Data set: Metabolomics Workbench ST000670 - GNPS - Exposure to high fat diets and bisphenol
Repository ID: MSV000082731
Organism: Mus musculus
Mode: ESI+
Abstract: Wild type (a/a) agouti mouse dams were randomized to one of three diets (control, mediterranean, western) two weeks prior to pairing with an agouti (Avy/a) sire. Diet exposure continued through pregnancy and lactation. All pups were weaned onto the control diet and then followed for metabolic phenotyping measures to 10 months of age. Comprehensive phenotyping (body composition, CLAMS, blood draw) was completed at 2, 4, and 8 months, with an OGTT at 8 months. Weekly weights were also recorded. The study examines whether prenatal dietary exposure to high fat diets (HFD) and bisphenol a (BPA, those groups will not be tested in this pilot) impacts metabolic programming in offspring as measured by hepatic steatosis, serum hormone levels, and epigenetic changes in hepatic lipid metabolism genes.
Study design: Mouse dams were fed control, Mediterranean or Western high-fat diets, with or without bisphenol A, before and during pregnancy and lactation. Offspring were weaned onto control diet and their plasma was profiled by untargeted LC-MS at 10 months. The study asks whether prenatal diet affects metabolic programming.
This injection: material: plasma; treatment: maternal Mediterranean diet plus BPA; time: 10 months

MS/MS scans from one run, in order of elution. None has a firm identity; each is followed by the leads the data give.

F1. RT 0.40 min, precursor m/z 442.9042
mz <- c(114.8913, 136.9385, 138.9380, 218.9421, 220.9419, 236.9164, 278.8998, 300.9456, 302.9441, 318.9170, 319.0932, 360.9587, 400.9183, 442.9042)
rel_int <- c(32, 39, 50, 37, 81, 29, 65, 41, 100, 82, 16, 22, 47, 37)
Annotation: Likely inorganic or metal-containing ion.

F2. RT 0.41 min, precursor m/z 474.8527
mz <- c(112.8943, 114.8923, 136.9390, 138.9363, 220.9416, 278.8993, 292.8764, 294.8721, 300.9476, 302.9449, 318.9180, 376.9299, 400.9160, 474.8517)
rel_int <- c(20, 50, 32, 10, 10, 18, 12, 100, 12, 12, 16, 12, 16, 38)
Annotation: Likely inorganic or metal-containing ion.

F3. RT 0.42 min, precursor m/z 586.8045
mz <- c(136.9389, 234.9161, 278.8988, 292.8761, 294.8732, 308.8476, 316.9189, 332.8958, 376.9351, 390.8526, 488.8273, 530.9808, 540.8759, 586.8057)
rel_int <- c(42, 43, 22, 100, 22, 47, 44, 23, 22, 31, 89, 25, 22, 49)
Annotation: Likely inorganic or metal-containing ion.

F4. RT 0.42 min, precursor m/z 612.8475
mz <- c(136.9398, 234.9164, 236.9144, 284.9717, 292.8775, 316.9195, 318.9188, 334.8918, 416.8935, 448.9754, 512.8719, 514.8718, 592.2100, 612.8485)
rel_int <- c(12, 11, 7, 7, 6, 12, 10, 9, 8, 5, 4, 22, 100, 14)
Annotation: Likely inorganic or metal-containing ion. This scan alone may not settle the call.

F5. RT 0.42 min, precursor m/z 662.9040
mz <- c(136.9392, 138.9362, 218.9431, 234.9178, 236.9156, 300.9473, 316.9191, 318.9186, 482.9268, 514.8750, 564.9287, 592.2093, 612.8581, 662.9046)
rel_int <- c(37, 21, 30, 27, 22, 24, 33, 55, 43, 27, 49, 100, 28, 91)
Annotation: Likely inorganic or metal-containing ion.

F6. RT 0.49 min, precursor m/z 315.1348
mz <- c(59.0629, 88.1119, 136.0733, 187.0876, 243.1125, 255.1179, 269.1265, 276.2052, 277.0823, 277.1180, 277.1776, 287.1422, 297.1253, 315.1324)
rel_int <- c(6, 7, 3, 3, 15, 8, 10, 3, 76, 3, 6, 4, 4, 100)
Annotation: Tentative composition C17H19N2O4+.

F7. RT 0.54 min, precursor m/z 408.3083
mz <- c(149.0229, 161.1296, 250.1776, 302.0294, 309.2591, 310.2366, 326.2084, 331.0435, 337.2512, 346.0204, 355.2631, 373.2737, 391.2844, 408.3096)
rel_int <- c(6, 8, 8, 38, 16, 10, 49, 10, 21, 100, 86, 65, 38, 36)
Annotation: Composition C24H42NO4+; not identified further. Likely class: Steroids and steroid derivatives. This scan alone may not settle the call.
Annotated peaks: 408.3096 C24H42NO4+ (precursor) | 391.2844 C24H39O4+ | 373.2737 C24H37O3+ | 355.2631 C24H35O2+ | 337.2512 C24H33O+ | 310.2366 C18H32NO3+ | 309.2591 C23H33+ | 149.0229 C8H5O3+

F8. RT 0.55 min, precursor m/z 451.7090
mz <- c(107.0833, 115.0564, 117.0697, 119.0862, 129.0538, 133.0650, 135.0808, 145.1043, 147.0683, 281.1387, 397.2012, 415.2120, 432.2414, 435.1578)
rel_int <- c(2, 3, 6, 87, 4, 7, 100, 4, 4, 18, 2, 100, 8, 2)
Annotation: Fragments with one fitting formula: 135.0808 C9H11O+, 119.0862 C9H11+, 117.0697 C9H9+.

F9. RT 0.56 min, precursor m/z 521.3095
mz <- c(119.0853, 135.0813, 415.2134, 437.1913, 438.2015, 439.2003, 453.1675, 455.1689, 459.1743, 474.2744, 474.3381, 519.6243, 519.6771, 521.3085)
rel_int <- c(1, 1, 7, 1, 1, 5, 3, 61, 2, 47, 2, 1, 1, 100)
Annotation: Tentative composition C24H50KO9+. This ion alone may not settle the call. Much of the strong signal is not assigned to this ion.

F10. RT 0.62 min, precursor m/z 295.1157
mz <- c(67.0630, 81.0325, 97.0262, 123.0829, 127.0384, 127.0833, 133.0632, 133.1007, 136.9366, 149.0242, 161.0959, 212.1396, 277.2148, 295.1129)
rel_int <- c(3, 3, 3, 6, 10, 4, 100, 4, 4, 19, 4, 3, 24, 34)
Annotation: Ranked ion formulas (unconfirmed): C13H20NaO6+ 0.13. Neutral losses: C6H10O5 to 133.0632.

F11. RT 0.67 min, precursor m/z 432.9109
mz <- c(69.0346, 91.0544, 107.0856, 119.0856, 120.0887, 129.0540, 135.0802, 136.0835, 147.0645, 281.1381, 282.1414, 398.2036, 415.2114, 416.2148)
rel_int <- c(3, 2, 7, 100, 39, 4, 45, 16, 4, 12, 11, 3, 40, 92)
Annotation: Fragments with one fitting formula: 119.0856 C9H11+, 107.0856 C8H11+.

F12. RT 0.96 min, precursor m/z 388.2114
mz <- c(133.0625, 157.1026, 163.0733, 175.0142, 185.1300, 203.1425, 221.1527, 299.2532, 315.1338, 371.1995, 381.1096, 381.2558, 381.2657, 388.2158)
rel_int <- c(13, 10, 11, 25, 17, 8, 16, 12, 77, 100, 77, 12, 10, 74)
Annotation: Neutral losses: C8H13NO5 to 185.1300.

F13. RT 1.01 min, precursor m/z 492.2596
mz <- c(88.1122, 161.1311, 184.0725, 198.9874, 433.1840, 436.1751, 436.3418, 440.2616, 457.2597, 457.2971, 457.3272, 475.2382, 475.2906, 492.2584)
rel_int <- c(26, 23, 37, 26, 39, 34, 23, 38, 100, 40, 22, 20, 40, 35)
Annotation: Neutral losses: C3H9N to 433.1840. Fragments with one fitting formula: 88.1122 C5H14N+.

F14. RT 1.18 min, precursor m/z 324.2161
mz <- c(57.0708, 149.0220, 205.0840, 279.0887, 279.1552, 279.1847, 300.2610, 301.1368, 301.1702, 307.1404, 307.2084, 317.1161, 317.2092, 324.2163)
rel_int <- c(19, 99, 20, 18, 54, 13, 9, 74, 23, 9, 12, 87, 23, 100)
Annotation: Composition C18H30NO4+; not identified further. This scan alone may not settle the call. Much of the strong signal is not assigned to this ion.

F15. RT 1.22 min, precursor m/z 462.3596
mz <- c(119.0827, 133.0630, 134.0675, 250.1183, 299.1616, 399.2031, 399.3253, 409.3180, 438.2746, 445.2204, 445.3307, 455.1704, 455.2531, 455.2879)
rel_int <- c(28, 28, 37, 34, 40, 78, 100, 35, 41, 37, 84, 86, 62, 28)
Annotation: Neutral losses: NH3 to 445.3307.

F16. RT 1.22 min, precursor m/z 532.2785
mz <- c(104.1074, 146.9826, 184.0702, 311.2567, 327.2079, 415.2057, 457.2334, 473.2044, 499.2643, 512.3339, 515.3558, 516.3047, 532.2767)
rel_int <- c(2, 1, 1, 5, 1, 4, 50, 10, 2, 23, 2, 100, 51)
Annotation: Tentative composition C24H48KNO7P+. Much of the strong signal is not assigned to this ion.

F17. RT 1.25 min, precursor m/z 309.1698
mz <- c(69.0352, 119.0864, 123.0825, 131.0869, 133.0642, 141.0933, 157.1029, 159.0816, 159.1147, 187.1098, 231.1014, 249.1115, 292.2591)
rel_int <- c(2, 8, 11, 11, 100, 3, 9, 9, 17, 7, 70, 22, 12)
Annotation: C17H25O5+; most likely C17H24O5 as [M+H]+. No structure assigned.
Annotated peaks: 249.1115 C14H17O4+ | 231.1014 C14H15O3+ | 133.0642 C9H9O+ | 119.0864 C9H11+

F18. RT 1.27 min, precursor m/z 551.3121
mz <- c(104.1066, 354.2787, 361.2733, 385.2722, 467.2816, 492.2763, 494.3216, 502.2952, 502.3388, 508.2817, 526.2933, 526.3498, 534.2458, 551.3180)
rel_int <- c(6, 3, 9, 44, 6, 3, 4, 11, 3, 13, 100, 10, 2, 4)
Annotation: Tentative composition C30H48O7P+. This ion alone may not settle the call. Much of the strong signal is not assigned to this ion.

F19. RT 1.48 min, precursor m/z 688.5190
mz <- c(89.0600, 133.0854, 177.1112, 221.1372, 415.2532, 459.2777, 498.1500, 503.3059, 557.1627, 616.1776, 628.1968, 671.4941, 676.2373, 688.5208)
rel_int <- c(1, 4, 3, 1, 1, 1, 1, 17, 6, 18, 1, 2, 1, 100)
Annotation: Tentative composition C34H74NO12+. This scan alone may not settle the call.
Annotated peaks: 688.5208 C34H74NO12+ (precursor) | 671.4941 C34H71O12+ | 503.3059 C22H47O12+ | 459.2777 C20H43O11+ | 221.1372 C10H21O5+ | 177.1112 C8H17O4+ | 133.0854 C6H13O3+ | 89.0600 C4H9O2+
Structure candidates for C34H70O12 [M+NH4]+, most likely first: 29% CCCCCCCCCCCCOCCOCCOCCOCCOCCOCCOCCOCCOCCOCCOCCO | 71% something else

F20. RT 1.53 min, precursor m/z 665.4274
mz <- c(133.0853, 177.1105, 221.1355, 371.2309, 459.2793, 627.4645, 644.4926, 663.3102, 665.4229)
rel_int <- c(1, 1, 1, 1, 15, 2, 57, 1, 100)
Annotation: Tentative composition C32H66KO11+. This ion alone may not settle the call.

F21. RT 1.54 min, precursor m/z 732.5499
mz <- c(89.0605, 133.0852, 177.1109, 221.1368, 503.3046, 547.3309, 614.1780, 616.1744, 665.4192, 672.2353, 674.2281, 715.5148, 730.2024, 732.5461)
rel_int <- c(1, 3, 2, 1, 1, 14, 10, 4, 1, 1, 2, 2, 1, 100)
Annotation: C36H78NO13+; most likely C36H74O13 as [M+NH4]+. No structure assigned. This scan alone may not settle the call.
Annotated peaks: 732.5461 C36H78NO13+ (precursor) | 715.5148 C36H75O13+ | 547.3309 C24H51O13+ | 503.3046 C22H47O12+ | 221.1368 C10H21O5+ | 177.1109 C8H17O4+ | 133.0852 C6H13O3+ | 89.0605 C4H9O2+
Structure candidates for C36H74O13 [M+NH4]+, most likely first: 27% CCCCCCCCCCCCOCCOCCOCCOCCOCCOCCOCCOCCOCCOCCOCCOCCO | 73% something else

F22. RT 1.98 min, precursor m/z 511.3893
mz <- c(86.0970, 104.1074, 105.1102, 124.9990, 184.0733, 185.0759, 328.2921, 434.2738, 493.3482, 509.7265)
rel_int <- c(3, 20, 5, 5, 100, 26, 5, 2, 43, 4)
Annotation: C25H56N2O6P+; most likely C25H52NO6P as [M+NH4]+. No structure assigned. Likely class: Glycerophospholipids.
Annotated peaks: 184.0733 C5H15NO4P+ | 104.1074 C5H14NO+

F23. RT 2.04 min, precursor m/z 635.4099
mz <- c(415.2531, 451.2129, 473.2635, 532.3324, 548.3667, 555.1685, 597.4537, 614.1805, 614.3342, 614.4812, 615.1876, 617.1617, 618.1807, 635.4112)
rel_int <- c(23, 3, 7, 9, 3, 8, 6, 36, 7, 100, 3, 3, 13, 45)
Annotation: Tentative composition C31H64KO10+. This ion alone may not settle the call. Much of the strong signal is not assigned to this ion.

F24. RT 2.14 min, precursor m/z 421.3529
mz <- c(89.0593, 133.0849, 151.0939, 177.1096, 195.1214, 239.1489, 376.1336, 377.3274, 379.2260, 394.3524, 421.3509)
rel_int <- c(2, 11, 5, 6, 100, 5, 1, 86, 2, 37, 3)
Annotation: C23H49O6+; most likely C23H48O6 as [M+H]+. No structure assigned. Likely class: Organooxygen compounds.
Annotated peaks: 421.3509 C23H49O6+ (precursor) | 377.3274 C21H45O5+ | 239.1489 C10H23O6+ | 195.1214 C8H19O5+
Structure candidates for C23H48O6 [M+H]+, most likely first: 50% 2-[2-[2-[2-(2-tridecoxyethoxy)ethoxy]ethoxy]ethoxy]ethanol, CCCCCCCCCCCCCOCCOCCOCCOCCOCCO | 6% CC(C)CCCCCCCCCCOCCOCCOCCOCCOCCO | 44% something else

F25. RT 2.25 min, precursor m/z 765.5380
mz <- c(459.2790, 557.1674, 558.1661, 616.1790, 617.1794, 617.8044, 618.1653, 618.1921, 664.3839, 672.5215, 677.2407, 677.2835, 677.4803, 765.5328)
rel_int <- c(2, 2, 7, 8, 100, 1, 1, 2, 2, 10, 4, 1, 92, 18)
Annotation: Tentative composition C38H78NaO13+. This ion alone may not settle the call.

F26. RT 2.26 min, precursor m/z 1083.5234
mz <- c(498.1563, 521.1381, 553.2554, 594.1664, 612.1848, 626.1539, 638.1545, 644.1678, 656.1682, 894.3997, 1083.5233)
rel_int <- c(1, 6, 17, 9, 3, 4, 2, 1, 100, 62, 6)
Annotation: C66H76NaO12+; most likely C33H38O6 as [2M+Na]+. No structure assigned. This ion alone may not settle the call.

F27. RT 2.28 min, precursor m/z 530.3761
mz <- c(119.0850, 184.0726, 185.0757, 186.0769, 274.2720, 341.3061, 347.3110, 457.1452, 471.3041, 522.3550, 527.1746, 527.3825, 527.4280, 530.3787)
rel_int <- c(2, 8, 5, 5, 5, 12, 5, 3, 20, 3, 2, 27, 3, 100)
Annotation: Neutral losses: C3H9N to 471.3041. Fragments with one fitting formula: 119.0850 C9H11+.

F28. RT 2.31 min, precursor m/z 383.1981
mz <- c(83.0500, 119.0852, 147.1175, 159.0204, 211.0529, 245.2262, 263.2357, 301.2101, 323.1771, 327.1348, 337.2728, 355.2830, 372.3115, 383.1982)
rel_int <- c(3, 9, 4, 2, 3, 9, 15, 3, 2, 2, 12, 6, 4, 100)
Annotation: Neutral losses: C4H8 to 327.1348, C2H4O2 to 323.1771. Fragments with one fitting formula: 147.1175 C11H15+, 119.0852 C9H11+, 83.0500 C5H7O+.

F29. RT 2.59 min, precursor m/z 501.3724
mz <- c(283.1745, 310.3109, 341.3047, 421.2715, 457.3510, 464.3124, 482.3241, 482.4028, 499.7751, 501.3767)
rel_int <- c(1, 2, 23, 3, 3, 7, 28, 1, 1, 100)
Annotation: Tentative composition C26H54NaO7+. This scan alone may not settle the call.
